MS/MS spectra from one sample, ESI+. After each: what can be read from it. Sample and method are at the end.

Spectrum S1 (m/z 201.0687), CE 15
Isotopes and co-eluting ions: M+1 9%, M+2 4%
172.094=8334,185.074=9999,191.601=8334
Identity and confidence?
Tentative composition C16H9+. May be an in-source fragment. Some main peaks are unassigned, so the spectrum may be mixed. tR 4.1 min.

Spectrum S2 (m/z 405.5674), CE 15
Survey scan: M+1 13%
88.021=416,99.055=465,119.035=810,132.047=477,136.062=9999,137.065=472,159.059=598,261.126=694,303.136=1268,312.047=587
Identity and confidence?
Reads as multiply charged ion. Another ion of the same compound would help confirm this. tR 4.3 min.

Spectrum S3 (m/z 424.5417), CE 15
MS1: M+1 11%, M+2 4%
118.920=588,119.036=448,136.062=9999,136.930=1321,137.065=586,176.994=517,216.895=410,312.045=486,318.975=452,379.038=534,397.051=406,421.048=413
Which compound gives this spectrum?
Reads as multiply charged ion. Another ion of the same compound would help confirm this. tR 4.3 min.

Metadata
Acquired on: Waters SYNAPT G2-S
